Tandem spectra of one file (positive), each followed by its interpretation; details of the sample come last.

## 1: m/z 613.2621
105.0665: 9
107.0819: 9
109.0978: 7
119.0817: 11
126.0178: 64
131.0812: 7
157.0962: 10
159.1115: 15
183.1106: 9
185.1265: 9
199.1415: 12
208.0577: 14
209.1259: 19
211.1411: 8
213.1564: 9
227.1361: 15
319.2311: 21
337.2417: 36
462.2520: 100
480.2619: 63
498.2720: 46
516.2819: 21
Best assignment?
Small ions: 131.0812 C5H11N2O2+, 119.0817 C4H11N2O2+. RT 4.8 min.

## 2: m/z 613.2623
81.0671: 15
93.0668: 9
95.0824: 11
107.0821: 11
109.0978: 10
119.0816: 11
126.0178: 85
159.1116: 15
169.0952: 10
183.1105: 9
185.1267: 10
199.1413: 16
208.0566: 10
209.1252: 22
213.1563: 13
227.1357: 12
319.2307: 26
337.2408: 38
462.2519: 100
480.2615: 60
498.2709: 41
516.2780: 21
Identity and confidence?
Small ions: 126.0178 C5H4NO3+, 119.0816 C4H11N2O2+. RT 5.0 min.

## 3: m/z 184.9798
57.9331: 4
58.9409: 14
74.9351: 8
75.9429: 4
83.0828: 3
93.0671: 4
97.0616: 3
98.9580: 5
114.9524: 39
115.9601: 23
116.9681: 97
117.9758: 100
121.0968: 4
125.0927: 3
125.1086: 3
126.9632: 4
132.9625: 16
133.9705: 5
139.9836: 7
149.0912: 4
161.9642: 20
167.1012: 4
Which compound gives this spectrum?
Likely inorganic or metal-containing ion. (p = 0.80). RT 5.0 min.

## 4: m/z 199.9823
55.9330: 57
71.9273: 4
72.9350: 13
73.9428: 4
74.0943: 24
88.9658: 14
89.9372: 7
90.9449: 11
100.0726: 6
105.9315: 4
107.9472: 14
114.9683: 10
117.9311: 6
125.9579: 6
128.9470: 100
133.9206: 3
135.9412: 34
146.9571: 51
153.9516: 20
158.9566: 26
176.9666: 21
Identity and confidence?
Likely inorganic or metal-containing ion. (p = 0.80). RT 5.0 min.

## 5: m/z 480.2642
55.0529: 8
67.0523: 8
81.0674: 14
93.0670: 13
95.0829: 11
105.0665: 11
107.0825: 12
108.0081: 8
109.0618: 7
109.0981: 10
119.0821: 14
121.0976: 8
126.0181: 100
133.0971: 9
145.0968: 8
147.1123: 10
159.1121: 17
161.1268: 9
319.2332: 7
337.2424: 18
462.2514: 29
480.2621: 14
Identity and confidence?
Losses from the precursor: H2O to 462.2514. Small ions: 147.1123 C6H15N2O2+, 145.0968 C6H13N2O2+, 133.0971 C5H13N2O2+, 126.0181 C5H4NO3+. RT 5.1 min.

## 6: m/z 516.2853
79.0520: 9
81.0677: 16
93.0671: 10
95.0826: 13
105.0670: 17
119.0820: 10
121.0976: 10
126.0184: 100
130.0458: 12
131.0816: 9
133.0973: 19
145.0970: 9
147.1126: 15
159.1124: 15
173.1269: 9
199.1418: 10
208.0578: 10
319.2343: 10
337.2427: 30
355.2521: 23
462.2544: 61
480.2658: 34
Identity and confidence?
Losses from the precursor: 3 H2O to 462.2544. Small ions: 147.1126 C6H15N2O2+, 145.0970 C6H13N2O2+, 133.0973 C5H13N2O2+, 131.0816 C5H11N2O2+, 126.0184 C5H4NO3+. RT 5.0 min.

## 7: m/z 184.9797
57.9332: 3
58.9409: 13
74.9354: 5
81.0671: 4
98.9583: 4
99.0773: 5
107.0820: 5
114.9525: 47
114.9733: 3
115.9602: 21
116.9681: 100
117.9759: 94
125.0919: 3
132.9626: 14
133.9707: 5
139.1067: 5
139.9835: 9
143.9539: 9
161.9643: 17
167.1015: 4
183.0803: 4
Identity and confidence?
Likely inorganic or metal-containing ion. (p = 0.80). RT 4.8 min.

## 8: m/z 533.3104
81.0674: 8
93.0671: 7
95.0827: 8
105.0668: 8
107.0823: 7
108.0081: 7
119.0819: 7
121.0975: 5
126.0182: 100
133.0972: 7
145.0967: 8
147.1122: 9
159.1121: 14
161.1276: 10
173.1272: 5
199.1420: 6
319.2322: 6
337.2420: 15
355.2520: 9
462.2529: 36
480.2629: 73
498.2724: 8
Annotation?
Small ions: 147.1122 C6H15N2O2+, 145.0967 C6H13N2O2+, 133.0972 C5H13N2O2+, 126.0182 C5H4NO3+, 119.0819 C4H11N2O2+. RT 5.1 min.

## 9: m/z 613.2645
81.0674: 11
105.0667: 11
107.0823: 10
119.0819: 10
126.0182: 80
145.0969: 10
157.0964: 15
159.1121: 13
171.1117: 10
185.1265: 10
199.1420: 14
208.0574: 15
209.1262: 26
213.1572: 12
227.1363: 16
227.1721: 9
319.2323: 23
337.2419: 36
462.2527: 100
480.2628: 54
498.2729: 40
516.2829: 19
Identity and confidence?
Small ions: 145.0969 C6H13N2O2+, 126.0182 C5H4NO3+. RT 5.1 min.

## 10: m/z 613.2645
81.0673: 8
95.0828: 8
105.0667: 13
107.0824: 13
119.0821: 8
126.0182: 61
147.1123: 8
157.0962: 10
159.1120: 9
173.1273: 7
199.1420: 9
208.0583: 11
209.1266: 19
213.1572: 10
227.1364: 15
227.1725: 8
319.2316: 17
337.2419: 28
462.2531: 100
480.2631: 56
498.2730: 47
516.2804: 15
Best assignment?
Small ions: 147.1123 C6H15N2O2+, 126.0182 C5H4NO3+. RT 5.0 min.

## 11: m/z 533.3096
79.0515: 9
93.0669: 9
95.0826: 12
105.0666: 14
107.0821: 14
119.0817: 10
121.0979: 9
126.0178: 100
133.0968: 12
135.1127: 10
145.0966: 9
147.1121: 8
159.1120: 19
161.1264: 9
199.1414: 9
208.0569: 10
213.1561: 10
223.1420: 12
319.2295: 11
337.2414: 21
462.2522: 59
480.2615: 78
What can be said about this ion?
Small ions: 147.1121 C6H15N2O2+, 145.0966 C6H13N2O2+, 135.1127 C5H15N2O2+, 133.0968 C5H13N2O2+, 119.0817 C4H11N2O2+. RT 4.9 min.

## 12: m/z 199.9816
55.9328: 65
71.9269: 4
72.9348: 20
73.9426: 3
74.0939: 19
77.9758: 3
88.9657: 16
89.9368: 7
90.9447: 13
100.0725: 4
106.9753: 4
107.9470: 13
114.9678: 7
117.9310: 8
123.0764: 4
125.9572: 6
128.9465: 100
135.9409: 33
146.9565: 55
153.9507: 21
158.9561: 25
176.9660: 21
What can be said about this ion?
Likely inorganic or metal-containing ion. (p = 0.80). RT 4.9 min.

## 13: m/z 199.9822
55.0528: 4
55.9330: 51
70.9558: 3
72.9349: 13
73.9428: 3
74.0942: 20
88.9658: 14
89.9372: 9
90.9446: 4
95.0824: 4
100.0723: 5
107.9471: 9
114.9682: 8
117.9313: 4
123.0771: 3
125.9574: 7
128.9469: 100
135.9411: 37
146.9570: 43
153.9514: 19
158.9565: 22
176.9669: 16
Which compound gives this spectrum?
Likely inorganic or metal-containing ion. (p = 0.80). RT 5.1 min.

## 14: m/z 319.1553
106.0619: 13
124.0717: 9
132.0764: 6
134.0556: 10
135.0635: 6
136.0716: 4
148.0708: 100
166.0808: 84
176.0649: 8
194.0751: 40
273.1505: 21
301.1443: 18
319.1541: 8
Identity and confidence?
Losses from the precursor: H2O to 301.1443, CH2O2 to 273.1505. RT 4.9 min.

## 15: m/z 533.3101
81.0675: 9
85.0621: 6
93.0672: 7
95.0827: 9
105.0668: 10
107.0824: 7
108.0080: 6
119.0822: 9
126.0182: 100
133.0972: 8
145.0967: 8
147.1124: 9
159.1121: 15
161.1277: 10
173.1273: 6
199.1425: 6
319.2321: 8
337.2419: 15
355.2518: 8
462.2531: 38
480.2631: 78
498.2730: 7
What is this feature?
Small ions: 147.1124 C6H15N2O2+, 145.0967 C6H13N2O2+, 133.0972 C5H13N2O2+, 126.0182 C5H4NO3+. RT 5.1 min.

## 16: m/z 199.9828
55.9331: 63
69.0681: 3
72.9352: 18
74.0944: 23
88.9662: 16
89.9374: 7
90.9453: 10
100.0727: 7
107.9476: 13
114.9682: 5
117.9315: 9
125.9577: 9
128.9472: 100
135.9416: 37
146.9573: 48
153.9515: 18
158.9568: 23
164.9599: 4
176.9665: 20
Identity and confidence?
Likely inorganic or metal-containing ion. (p = 0.80). RT 4.8 min.

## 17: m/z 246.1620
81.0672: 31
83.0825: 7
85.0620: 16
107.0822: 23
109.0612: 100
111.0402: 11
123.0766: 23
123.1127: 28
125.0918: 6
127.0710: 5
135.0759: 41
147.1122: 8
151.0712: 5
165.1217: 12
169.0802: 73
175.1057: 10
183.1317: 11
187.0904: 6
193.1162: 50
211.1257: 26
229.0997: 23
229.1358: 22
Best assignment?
Losses from the precursor: NH3 to 229.1358, H2O + NH3 to 211.1257. RT 4.8 min.

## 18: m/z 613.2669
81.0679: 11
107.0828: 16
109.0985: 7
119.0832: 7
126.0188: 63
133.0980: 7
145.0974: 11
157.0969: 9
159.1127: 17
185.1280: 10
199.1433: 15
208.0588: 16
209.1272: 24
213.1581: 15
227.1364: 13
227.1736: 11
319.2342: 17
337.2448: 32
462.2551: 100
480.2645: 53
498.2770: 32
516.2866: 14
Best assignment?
Small ions: 145.0974 C6H13N2O2+, 126.0188 C5H4NO3+. RT 4.8 min.

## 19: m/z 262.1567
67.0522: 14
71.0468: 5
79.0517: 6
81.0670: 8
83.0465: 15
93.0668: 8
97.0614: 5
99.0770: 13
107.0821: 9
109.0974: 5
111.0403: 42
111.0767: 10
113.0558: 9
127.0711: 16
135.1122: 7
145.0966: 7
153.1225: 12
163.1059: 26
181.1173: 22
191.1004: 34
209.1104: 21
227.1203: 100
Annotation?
Losses from the precursor: H2O + NH3 to 227.1203. Small ions: 145.0966 C6H13N2O2+, 135.1122 C5H15N2O2+. RT 4.9 min.

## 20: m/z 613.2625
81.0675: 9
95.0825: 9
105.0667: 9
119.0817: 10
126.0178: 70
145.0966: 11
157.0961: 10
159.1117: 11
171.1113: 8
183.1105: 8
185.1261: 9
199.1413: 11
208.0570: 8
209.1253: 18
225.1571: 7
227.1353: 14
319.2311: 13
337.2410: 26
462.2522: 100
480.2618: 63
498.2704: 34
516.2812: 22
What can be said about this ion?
Small ions: 145.0966 C6H13N2O2+, 119.0817 C4H11N2O2+. RT 4.9 min.

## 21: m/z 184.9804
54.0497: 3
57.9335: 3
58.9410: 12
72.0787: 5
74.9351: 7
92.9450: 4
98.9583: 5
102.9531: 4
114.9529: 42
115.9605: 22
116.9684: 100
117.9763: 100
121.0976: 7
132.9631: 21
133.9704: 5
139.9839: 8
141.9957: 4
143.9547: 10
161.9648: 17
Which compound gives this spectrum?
Likely inorganic or metal-containing ion. (p = 0.80). RT 5.1 min.

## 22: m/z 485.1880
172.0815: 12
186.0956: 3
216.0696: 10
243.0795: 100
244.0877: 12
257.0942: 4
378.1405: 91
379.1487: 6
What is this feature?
Tentative formulas, best first: C27H30N2NaO3S+ (88% of fragment height). RT 5.0 min.

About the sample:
Source: Mus musculus
Instrument: Q Exactive
Study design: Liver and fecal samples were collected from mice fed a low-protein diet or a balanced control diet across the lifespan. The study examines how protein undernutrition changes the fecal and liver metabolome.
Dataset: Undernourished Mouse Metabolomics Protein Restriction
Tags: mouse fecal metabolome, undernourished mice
